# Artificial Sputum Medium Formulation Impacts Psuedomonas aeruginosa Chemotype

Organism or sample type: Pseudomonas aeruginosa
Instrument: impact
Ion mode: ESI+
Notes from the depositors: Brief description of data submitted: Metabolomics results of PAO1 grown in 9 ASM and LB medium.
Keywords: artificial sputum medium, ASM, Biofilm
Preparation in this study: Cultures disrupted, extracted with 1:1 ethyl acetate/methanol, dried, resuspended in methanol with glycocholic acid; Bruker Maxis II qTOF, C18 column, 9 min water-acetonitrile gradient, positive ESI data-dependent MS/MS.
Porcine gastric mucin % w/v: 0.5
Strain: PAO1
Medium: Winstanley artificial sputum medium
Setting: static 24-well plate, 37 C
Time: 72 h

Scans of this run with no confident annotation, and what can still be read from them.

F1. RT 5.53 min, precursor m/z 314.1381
[159.0677, 8]
[160.0749, 2]
[184.0774, 3]
[184.1122, 4] C13H14N+
[185.0816, 3]
[212.1076, 11]
[268.0964, 100] C16H14NO3+
[269.0997, 17]
[270.1026, 2]
[296.2013, 13]
[297.2068, 3]
Assignment: [M+H]+ of C18H19NO4, probably Coumarin 314, CCOC(=O)c1cc2cc3c4c(c2oc1=O)CCCN4CCC3.
Chance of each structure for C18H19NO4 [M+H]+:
  Coumarin 314, CCOC(=O)c1cc2cc3c4c(c2oc1=O)CCCN4CCC3, p=0.86
  something else, p=0.14

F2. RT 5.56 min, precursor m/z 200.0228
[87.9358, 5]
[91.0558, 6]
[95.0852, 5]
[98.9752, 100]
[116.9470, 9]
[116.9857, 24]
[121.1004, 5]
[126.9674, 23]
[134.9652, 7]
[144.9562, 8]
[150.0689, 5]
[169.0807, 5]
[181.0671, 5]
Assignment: Reads as inorganic or metal-containing ion.

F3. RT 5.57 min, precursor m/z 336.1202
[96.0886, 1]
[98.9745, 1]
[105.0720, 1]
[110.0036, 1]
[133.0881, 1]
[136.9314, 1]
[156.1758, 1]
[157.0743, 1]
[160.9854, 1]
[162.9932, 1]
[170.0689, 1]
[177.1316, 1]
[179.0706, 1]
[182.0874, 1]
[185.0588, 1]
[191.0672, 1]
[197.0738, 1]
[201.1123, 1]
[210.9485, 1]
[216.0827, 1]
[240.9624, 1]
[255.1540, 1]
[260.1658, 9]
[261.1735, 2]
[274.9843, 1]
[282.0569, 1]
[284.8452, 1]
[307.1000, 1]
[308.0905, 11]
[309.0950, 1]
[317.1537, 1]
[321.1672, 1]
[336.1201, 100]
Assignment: Tentative composition C18H19NNaO4+. This scan alone may not settle the call.

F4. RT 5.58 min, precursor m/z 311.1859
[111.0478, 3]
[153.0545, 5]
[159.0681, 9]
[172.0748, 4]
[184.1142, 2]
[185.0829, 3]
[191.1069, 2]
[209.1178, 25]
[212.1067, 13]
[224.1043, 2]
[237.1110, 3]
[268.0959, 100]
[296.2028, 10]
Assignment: Tentative composition C17H27O5+. This scan alone may not settle the call. Some main peaks are unassigned, so the spectrum may be mixed.

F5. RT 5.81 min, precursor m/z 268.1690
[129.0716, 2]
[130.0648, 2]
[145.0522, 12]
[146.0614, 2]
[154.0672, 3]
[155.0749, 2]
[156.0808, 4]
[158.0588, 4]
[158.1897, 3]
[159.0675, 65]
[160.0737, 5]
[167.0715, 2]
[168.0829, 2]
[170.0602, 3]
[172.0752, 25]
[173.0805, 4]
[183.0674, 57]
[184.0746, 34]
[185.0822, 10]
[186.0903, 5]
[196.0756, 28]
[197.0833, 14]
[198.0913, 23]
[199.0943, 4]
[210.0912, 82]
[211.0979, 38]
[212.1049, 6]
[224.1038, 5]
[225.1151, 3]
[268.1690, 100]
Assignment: Formula candidates: C18H22NO+ (score 0.93, explains 78%). If right, neutral C18H21NO, [M+H]+. Assuming C18H22NO+: peaks explained: 210.0912 C14H12NO+, 198.0913 C13H12NO+, 196.0756 C13H10NO+, 186.0903 C12H12NO+, 184.0746 C12H10NO+, 172.0752 C11H10NO+, 158.0588 C10H8NO+, 156.0808 C11H10N+.

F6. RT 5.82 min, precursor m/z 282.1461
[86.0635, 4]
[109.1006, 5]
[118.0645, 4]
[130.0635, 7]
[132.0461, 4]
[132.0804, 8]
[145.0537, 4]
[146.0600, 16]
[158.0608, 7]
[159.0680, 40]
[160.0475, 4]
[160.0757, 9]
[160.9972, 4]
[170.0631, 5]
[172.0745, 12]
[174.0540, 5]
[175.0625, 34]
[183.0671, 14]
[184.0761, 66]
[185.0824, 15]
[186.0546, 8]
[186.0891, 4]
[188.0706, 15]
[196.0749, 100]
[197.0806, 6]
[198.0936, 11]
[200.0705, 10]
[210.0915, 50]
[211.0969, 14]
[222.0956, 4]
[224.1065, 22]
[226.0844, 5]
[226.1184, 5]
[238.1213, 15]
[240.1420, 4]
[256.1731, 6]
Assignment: Probably not a sample metabolite as such: calcium adduct ion, CaC9H26N2O5+.

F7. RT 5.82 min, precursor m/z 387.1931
[55.0530, 3]
[83.0488, 7] C5H7O+
[101.0595, 6] C5H9O2+
[102.0692, 4]
[119.0854, 3]
[129.0729, 6]
[129.0936, 3]
[132.1034, 3]
[135.0820, 5]
[147.1095, 3]
[159.0674, 3]
[173.1147, 3]
[175.0153, 100] C6H8O4P+
[176.0195, 7]
[177.0226, 3]
[181.0257, 5] C5H10O5P+
[183.0679, 5]
[203.0214, 3]
[209.1138, 3]
[210.0783, 6]
[220.1095, 3]
[227.0470, 18] C10H12O4P+
[231.0773, 15] C10H16O4P+
[232.0816, 5]
[245.1079, 3]
[265.2327, 3]
[275.0670, 19] C11H16O6P+
[276.0716, 3]
[291.8223, 3]
[293.2169, 4]
[311.2794, 3]
[314.1748, 4]
[324.0942, 3]
[331.1302, 57] C15H24O6P+
[332.1342, 10]
[387.1945, 7] C19H32O6P+ precursor
Assignment: Tentative composition C19H32O6P+.
Chance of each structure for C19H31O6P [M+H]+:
  CC(C)(C)c1ccc(OP2(=O)OCC(CO)(CO)CO2)c(C(C)(C)C)c1 (in silico), p=0.18
  something else, p=0.82

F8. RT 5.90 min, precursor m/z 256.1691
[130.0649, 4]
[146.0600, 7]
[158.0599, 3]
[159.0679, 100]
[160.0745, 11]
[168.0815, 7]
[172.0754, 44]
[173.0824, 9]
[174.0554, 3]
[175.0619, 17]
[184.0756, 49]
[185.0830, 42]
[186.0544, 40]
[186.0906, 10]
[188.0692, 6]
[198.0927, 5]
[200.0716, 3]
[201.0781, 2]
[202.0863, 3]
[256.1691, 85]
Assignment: Formula candidates: C17H22NO+ (score 0.93, explains 59%). If right, neutral C17H21NO, [M+H]+. Assuming C17H22NO+: peaks explained: 186.0906 C12H12NO+, 184.0756 C12H10NO+, 172.0754 C11H10NO+, 160.0745 C10H10NO+, 146.0600 C9H8NO+.

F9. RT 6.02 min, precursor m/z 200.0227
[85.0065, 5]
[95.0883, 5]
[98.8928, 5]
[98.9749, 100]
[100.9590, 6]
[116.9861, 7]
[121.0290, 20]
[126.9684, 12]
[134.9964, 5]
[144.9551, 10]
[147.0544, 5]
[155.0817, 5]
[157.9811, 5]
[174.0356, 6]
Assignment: Reads as inorganic or metal-containing ion.

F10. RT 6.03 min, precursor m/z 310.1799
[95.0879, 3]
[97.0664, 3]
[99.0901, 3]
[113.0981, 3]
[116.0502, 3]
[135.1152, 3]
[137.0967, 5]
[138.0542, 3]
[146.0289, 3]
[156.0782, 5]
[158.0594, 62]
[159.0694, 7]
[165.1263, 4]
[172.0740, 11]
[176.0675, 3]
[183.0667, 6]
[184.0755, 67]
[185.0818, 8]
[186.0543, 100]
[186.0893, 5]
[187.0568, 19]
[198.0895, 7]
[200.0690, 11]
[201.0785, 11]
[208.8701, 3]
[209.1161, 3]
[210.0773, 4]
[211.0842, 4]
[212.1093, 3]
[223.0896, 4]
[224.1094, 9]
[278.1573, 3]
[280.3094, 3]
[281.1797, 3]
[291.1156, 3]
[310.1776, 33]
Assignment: Formula candidates: C20H24NO2+ (score 0.91, explains 48%). Assuming C20H24NO2+: fragments: 186.0543 C11H8NO2+, 184.0755 C12H10NO+, 158.0594 C10H8NO+, 137.0967 C9H13O+.

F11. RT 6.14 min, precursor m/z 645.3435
[95.0499, 1]
[123.0766, 1]
[129.0561, 1]
[139.0282, 2]
[169.0476, 3] C6H10NaO4+
[177.0872, 1]
[183.1029, 1]
[187.0565, 1] C6H12NaO5+
[211.1358, 4]
[235.0365, 1]
[255.1390, 2]
[286.1797, 3]
[315.1055, 25]
[316.1054, 3]
[318.0403, 1]
[329.1638, 2]
[329.2011, 1]
[330.1648, 1]
[333.1173, 1] C14H21O9+
[335.2240, 3]
[339.0891, 1]
[353.2301, 28]
[354.2344, 3]
[357.1927, 1]
[377.2304, 2] C20H34NaO5+
[438.2123, 1]
[475.2152, 10]
[476.2108, 2]
[480.1790, 2]
[499.2888, 12]
[500.2892, 7]
[501.3015, 1] C24H46NaO9+
[503.2476, 9] C24H39O11+
[513.7722, 1]
[533.3350, 1]
[645.3440, 100] C30H54NaO13+ precursor
Assignment: Likely formula C30H54O13 ([M+Na]+, ion C30H54NaO13+).
Chance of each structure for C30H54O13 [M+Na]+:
  CCCCCCCC(CC(=O)O)OC(=O)CC(CCCCC)OC1OC(C)C(O)C(O)C1OC1OC(C)C(O)C(O)C1O, p=0.39
  CCCCCCCC(CC(=O)OC(CCCCC)CC(=O)O)OC1OC(C)C(O)C(O)C1OC1OC(C)C(O)C(O)C1O, p=0.05
  something else, p=0.56

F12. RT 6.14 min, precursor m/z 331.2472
[69.0698, 21] C5H9+
[83.0846, 14] C6H11+
[84.0900, 7]
[93.0696, 15] C7H9+
[95.0821, 6]
[97.0647, 14] C6H9O+
[97.1013, 25] C7H13+
[98.9834, 8]
[105.0704, 6] C8H9+
[107.0824, 6]
[108.0882, 7]
[110.1021, 13]
[111.1146, 6]
[119.0853, 6] C9H11+
[120.0407, 6]
[125.0953, 100] C8H13O+
[126.0932, 6]
[135.1154, 50]
[143.1060, 20] C8H15O2+
[153.1272, 71] C10H17O+
[154.1293, 11]
[161.0972, 6]
[169.0907, 6]
[171.1378, 10] C10H19O2+
[184.0813, 6]
[186.0579, 12]
[196.0755, 12]
[196.1180, 7]
[203.1849, 9]
[222.0830, 6]
[237.0661, 6]
[242.9806, 7]
[290.1472, 14]
[291.1553, 6]
[314.2089, 28]
[315.2134, 8]
Assignment: Tentative composition C18H35O5+.

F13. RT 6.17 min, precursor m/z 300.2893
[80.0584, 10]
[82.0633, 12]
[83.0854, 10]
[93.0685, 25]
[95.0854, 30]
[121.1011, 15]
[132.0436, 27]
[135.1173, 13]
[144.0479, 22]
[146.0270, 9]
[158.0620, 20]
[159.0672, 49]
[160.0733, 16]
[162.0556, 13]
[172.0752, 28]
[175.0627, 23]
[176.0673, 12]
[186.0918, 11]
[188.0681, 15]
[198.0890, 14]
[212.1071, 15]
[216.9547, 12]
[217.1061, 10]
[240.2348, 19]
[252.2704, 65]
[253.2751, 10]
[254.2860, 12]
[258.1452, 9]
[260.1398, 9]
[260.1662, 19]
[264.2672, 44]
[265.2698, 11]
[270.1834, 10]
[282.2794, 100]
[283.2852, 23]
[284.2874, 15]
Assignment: A weak lead: SPB 18:1;O2, C18H37NO2, [M+H]+.

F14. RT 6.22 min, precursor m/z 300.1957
[81.0685, 4]
[96.0794, 4]
[118.0654, 3] C8H8N+
[130.0637, 6]
[132.0439, 8] C8H6NO+
[144.0459, 7]
[146.0618, 6]
[158.0598, 27] C10H8NO+
[159.0680, 55] C10H9NO+•
[160.0739, 15]
[162.0555, 26] C9H8NO2+
[172.0762, 28] C11H10NO+
[173.0784, 7]
[174.0540, 10] C10H8NO2+
[175.0620, 19] C10H9NO2+•
[176.0702, 5] C10H10NO2+
[183.0674, 8] C12H9NO+•
[184.0777, 11]
[185.0803, 4]
[186.0918, 6] C12H12NO+
[188.0703, 9] C11H10NO2+
[196.0762, 3]
[198.0913, 13] C13H12NO+
[202.0858, 5] C12H12NO2+
[212.1082, 7]
[216.1028, 14]
[230.1202, 3]
[252.2695, 7]
[253.2748, 4]
[258.1528, 3]
[260.1655, 10]
[264.2699, 5]
[282.1834, 5] C19H24NO+
[282.2807, 15]
[283.2832, 4]
[300.1958, 100] C19H26NO2+ precursor
Assignment: Likely formula C19H25NO2 ([M+H]+, ion C19H26NO2+). This scan alone may not settle the call.
Chance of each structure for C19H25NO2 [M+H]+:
  1-hydroxy-3-methyl-2-[(E)-non-2-enyl]quinolin-4-one, CCCCCCC=CCc1c(C)c(=O)c2ccccc2n1O, p=0.20
  3-methyl-2-[(E)-non-2-enyl]-1-oxido-1H-quinolin-1-ium-4-one, CCCCCCC=CCC1=C(C)C(=O)c2ccccc2[NH+]1[O-], p=0.04
  something else, p=0.76

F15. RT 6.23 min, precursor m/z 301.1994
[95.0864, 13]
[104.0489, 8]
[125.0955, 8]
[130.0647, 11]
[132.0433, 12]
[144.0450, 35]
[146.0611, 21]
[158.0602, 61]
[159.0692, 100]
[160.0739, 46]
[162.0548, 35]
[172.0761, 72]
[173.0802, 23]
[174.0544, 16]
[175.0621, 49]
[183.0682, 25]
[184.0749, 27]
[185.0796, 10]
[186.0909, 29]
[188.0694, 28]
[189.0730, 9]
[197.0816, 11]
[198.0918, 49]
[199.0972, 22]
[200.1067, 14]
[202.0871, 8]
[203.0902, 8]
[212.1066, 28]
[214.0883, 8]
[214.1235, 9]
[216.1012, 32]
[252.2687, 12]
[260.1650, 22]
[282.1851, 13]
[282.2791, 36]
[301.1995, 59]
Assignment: Tentative composition C19H26NO2+. What was isolated is the M+1 isotope of that ion.

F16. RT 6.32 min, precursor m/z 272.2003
[159.0679, 23] C10H9NO+•
[160.0725, 3]
[172.0750, 10] C11H10NO+
[173.0814, 2]
[184.0747, 2]
[185.0804, 2]
[186.0885, 2]
[270.1849, 1]
[272.2002, 100] C18H26NO+ precursor
Assignment: Likely 2-Nonylquinolin-4(1h)-One, CCCCCCCCCc1cc(=O)c2ccccc2[nH]1 or a close isomer (C18H25NO, [M+H]+).
Chance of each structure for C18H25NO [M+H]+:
  2-Nonylquinolin-4(1h)-One, CCCCCCCCCc1cc(=O)c2ccccc2[nH]1, p=0.33
  3-methyl-2-octyl-1H-quinolin-4-one, CCCCCCCCc1[nH]c2ccccc2c(=O)c1C, p=0.04
  something else, p=0.63
